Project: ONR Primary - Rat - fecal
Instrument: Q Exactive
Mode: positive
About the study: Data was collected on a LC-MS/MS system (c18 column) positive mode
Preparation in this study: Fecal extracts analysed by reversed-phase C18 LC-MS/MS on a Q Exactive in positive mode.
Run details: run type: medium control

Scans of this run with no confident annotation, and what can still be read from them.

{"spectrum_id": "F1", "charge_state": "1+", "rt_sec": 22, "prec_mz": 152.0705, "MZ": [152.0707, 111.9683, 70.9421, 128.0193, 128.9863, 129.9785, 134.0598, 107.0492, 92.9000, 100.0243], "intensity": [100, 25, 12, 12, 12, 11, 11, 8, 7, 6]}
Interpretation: Likely formula C8H9NO2 ([M+H]+, ion C8H10NO2+).

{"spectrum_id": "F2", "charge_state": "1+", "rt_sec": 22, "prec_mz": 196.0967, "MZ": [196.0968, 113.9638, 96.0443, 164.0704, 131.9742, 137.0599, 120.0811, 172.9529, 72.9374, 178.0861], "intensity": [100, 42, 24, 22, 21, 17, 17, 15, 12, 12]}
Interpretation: Likely formula C10H13NO3 ([M+H]+, ion C10H14NO3+).

{"spectrum_id": "F3", "charge_state": "1+", "rt_sec": 23, "prec_mz": 224.1281, "MZ": [224.1281, 87.0441, 138.0913, 120.0808, 138.0548, 165.0546, 93.0700, 139.0951, 96.0445, 206.0804], "intensity": [100, 53, 51, 19, 19, 4, 1, 1, 1, 1], "annotation": ["C12H18NO3+ precursor", "C4H7O2+", "C8H12NO+ (C4H6O2 lost)", "C8H10N+", "C7H8NO2+ (C5H10O lost)", "C9H9O3+ (C3H9N lost)", "", "", "", ""]}
Interpretation: Ion formula probably C12H18NO3+. Confidence 0.68.

{"spectrum_id": "F4", "charge_state": "1+", "rt_sec": 23, "prec_mz": 210.1123, "MZ": [210.1126, 177.0548, 192.1021, 164.0572, 108.0444, 150.0914, 136.0394, 149.0600, 178.0578, 192.1387], "intensity": [100, 17, 11, 8, 8, 8, 7, 5, 4, 4], "annotation": ["C11H16NO3+ precursor", "", "C11H14NO2+ (H2O lost)", "", "C6H6NO+", "C9H12NO+ (C2H4O2 lost)", "C7H6NO2+ (C4H10O lost)", "C9H9O2+ (C2H7NO lost)", "", ""]}
Interpretation: Likely formula C11H15NO3 ([M+H]+, ion C11H16NO3+). Confidence 0.76.

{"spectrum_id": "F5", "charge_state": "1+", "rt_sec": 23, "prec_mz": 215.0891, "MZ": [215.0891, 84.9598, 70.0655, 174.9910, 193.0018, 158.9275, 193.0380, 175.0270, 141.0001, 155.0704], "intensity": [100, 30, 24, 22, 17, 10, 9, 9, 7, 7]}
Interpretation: By mass alone: 70.0655 C4H8N+. Commonly read as 70.0655 (proline immonium), though other structures fit. No confident formula. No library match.

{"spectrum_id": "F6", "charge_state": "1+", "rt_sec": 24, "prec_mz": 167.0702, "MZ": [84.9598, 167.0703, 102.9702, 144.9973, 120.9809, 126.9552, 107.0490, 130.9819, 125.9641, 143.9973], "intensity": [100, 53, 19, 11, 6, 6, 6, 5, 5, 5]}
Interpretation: Ion formula C9H11O3+; adduct and structure open. Possibly formed in the source. Some main peaks are unassigned, so the spectrum may be mixed.

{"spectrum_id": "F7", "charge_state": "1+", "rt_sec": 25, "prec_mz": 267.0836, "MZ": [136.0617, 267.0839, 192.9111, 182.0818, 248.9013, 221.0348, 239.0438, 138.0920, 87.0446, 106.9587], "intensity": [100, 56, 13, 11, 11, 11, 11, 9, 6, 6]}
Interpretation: Ion formula probably C11H16NaO6+. Another ion of the same compound would help confirm this. Some main peaks are unassigned, so the spectrum may be mixed.

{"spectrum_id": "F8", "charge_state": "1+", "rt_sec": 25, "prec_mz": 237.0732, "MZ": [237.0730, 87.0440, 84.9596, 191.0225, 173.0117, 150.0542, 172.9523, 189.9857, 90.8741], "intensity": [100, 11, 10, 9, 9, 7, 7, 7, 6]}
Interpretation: Ion formula probably C10H14NaO5+. Another ion of the same compound would help confirm this.

{"spectrum_id": "F9", "charge_state": "1+", "rt_sec": 25, "prec_mz": 179.0701, "MZ": [147.0440, 119.0491, 179.0708, 91.0542, 155.9745, 148.0477, 137.0597, 56.9651, 120.0524, 151.0756], "intensity": [100, 58, 29, 9, 7, 5, 5, 3, 2, 2], "annotation": ["C9H7O2+ (CH4O lost)", "C8H7O+ (C2H4O2 lost)", "C10H11O3+ precursor", "C7H7+ (C3H4O3 lost)", "", "", "C8H9O2+ (C2H2O lost)", "", "", ""]}
Interpretation: [M+H]+ of C10H10O3; probably Methyl 4-hydroxycinnamate, COC(=O)C=Cc1ccc(O)cc1 or a near isomer. Class: Cinnamic acids and derivatives. Confidence 0.74.
Ranked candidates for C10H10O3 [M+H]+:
- Methyl 4-hydroxycinnamate, COC(=O)C=Cc1ccc(O)cc1 (0.32)
- methyl (2E)-3-(3-hydroxyphenyl)acrylate, COC(=O)C=Cc1cccc(O)c1 (0.04)
- other (0.64)

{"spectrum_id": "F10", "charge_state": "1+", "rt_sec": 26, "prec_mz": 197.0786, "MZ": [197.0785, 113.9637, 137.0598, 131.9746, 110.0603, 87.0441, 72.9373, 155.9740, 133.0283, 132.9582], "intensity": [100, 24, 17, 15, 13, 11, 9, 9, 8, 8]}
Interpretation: Ion formula probably C8H14NaO4+. Another ion of the same compound would help confirm this.

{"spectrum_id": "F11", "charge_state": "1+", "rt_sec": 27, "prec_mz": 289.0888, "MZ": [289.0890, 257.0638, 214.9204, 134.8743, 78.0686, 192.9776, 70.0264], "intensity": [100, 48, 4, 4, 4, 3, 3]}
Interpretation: Neutral losses: CH4O to 257.0638. Formula candidates: C16H17O3S+ (score 0.34, explains 43%). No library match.

{"spectrum_id": "F12", "charge_state": "1+", "rt_sec": 27, "prec_mz": 123.0439, "MZ": [123.0440, 95.0492, 67.0546, 79.0544, 100.0243, 95.0855, 96.0447, 112.0393, 79.0180, 118.0350], "intensity": [100, 71, 59, 47, 41, 23, 20, 19, 19, 15], "annotation": ["C7H7O2+ precursor", "C6H7O+ (CO lost)", "C5H7+ (C2O2 lost)", "C6H7+ (CO2 lost)", "", "", "", "", "C5H3O+ (C2H4O lost)", ""]}
Interpretation: Likely formula C7H6O2 ([M+H]+, ion C7H7O2+). Confidence 0.76.

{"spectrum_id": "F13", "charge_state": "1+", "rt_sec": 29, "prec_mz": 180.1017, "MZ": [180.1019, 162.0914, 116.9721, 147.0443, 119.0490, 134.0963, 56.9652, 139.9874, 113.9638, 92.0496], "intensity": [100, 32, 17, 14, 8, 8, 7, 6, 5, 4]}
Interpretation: Likely formula C10H13NO2 ([M+H]+, ion C10H14NO2+).

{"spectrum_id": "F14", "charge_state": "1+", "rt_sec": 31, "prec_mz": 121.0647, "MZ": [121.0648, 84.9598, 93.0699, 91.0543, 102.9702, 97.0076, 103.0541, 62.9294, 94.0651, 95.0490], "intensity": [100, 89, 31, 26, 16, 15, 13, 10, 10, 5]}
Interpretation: Ion formula C8H9O+; adduct and structure open.

{"spectrum_id": "F15", "charge_state": "1+", "rt_sec": 34, "prec_mz": 194.1200, "MZ": [194.1176, 135.0440, 58.0656, 107.0492, 89.0598, 188.9248, 111.9684, 153.0549, 149.0599, 167.0704], "intensity": [100, 60, 18, 4, 4, 4, 4, 2, 2, 1], "annotation": ["C11H16NO2+ precursor", "C8H7O2+ (C3H9N lost)", "C3H8N+", "C7H7O+ (C4H9NO lost)", "", "", "", "", "", ""]}
Interpretation: Likely formula C11H15NO2 ([M+H]+, ion C11H16NO2+). Confidence 0.88.
Ranked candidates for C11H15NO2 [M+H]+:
- Butyl 4-aminobenzoate, CCCCOC(=O)c1ccc(N)cc1 (0.26)
- pentyl pyridine-4-carboxylate, CCCCCOC(=O)c1ccncc1 (0.07)
- other (0.67)

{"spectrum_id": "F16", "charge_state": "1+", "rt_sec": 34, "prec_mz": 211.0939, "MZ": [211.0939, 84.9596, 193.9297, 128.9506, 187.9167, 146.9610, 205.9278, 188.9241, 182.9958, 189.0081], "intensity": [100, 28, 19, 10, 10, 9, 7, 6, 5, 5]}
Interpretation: Ion formula probably C9H16NaO4+. This scan alone may not settle the call.

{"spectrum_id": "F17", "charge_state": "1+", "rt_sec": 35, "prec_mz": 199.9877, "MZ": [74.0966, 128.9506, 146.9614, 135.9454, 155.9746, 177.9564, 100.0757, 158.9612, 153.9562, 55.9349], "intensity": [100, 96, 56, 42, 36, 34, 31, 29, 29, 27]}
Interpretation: Likely inorganic or metal-containing ion. Confidence 0.80.

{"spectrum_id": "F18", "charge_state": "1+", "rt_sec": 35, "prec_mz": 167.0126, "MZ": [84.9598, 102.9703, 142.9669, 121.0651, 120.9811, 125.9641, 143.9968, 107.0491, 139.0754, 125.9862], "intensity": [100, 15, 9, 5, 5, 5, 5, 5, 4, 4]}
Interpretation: Likely inorganic or metal-containing ion. Confidence 0.80.

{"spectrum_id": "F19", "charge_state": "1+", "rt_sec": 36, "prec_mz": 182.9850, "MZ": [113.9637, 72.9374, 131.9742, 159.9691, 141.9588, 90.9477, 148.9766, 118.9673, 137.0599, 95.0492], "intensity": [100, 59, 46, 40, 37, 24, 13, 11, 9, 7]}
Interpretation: Likely inorganic or metal-containing ion. Confidence 0.80.

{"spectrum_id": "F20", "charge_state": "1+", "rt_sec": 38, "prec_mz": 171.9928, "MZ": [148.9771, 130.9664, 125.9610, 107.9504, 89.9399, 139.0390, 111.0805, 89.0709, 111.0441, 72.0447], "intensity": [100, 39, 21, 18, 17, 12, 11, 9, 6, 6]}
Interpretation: Likely inorganic or metal-containing ion. Confidence 0.80.

{"spectrum_id": "F21", "charge_state": "1+", "rt_sec": 38, "prec_mz": 282.1329, "MZ": [282.1333, 196.0969, 87.0442, 178.0862, 208.8844, 253.8806, 62.0663], "intensity": [100, 44, 34, 18, 3, 3, 2], "annotation": ["C14H20NO5+ precursor", "C10H14NO3+ (C4H6O2 lost)", "C4H7O2+", "C10H12NO2+", "", "", ""]}
Interpretation: [M+H]+ of C14H19NO5; best candidate, uncertain: Sanfetrinem, COC1CCCC2C1=C(C(=O)O)N1C(=O)C(C(C)O)C21. Confidence 0.51.
Ranked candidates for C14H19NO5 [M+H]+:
- Sanfetrinem, COC1CCCC2C1=C(C(=O)O)N1C(=O)C(C(C)O)C21 (0.51)
- COC1CCC2C(=C(C(=O)O)N3C(=O)C(C(C)O)C23)C1 (0.08)
- other (0.41)

{"spectrum_id": "F22", "charge_state": "1+", "rt_sec": 38, "prec_mz": 209.0662, "MZ": [105.0369, 209.0657, 87.0265, 84.9601, 149.0598, 134.9941, 177.0540, 107.0490, 131.0493, 153.0037], "intensity": [100, 74, 22, 20, 16, 9, 5, 5, 5, 3], "annotation": ["C4H9OS+", "C8H17O2S2+ precursor", "C4H7S+", "", "", "C4H7OS2+ (C4H10O lost)", "", "C7H7O+", "", ""]}
Interpretation: Ion formula probably C8H17O2S2+. Confidence 0.51.

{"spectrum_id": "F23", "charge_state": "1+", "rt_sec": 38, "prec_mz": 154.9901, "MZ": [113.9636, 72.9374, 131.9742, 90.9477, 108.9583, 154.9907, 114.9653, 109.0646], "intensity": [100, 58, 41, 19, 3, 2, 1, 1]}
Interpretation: Likely inorganic or metal-containing ion. Confidence 0.80.

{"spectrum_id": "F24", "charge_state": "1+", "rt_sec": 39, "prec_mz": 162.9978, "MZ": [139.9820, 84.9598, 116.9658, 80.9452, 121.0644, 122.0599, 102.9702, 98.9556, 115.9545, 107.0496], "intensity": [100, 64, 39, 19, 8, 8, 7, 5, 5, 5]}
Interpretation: Likely inorganic or metal-containing ion. Confidence 0.80.

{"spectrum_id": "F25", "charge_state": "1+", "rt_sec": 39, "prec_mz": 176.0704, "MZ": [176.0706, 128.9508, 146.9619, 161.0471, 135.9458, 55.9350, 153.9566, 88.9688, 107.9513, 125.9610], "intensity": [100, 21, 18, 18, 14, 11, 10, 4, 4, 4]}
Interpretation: Ion formula C10H10NO2+; adduct and structure open. This scan alone may not settle the call.

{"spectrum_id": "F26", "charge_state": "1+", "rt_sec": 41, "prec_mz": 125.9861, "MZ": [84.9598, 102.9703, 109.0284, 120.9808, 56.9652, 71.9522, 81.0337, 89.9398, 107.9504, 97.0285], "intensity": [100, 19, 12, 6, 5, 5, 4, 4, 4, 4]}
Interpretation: Probably not a sample metabolite as such: calcium adduct ion, CaC3H4NO2+. Confidence 0.65.

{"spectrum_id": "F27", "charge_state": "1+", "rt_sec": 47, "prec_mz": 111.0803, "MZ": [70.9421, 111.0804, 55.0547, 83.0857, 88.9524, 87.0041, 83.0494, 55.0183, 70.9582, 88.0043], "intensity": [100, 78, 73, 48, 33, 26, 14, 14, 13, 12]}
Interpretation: Ion formula C7H11O+; adduct and structure open.

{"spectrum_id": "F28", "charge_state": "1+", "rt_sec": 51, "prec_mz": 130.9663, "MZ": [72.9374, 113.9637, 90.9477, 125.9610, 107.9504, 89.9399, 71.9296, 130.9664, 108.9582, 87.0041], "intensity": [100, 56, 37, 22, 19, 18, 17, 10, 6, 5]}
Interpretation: Likely inorganic or metal-containing ion. Confidence 0.80.

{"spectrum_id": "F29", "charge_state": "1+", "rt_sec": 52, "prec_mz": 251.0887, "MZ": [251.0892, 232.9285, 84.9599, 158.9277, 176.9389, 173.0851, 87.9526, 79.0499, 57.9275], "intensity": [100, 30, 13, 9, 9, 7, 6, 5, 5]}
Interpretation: Ion formula C11H16NaO5+; adduct and structure open. Another ion of the same compound would help confirm this.

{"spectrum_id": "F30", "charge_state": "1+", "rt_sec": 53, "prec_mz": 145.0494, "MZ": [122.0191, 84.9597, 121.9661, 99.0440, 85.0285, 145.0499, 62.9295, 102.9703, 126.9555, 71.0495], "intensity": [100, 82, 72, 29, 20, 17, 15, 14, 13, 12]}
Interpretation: Ion formula probably C6H9O4+. Some main peaks are unassigned, so the spectrum may be mixed.

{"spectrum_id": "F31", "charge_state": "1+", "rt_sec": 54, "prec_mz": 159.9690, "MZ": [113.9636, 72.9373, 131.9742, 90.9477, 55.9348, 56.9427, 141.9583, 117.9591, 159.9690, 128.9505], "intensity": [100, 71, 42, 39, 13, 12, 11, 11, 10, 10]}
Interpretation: Likely inorganic or metal-containing ion. Confidence 0.80.

{"spectrum_id": "F32", "charge_state": "1+", "rt_sec": 54, "prec_mz": 137.0595, "MZ": [137.0597, 114.9707, 122.0362, 109.0647, 91.0542, 81.0701, 120.0447, 79.0545, 94.0416, 111.9681], "intensity": [100, 19, 15, 13, 11, 11, 8, 6, 5, 3], "annotation": ["C8H9O2+ precursor", "", "C7H6O2+•", "C7H9O+ (CO lost)", "C7H7+ (CH2O2 lost)", "C6H9+ (C2O2 lost)", "", "C6H7+ (C2H2O2 lost)", "C6H6O+•", ""]}
Interpretation: Ion formula C8H9O2+; adduct and structure open. Confidence 1.00.

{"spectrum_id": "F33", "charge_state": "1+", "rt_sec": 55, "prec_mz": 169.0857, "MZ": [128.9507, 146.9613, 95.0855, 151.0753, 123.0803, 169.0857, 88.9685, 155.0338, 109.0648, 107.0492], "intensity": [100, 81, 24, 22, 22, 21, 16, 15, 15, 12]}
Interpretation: Ion formula C9H13O3+; adduct and structure open. Some main peaks are unassigned, so the spectrum may be mixed.

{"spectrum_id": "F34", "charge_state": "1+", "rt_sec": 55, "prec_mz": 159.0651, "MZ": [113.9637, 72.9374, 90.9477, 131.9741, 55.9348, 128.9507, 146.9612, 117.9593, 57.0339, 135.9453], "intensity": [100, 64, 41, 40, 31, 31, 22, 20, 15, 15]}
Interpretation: Ion formula probably C7H11O4+. The call may need more than this one scan. Some main peaks are unassigned, so the spectrum may be mixed.
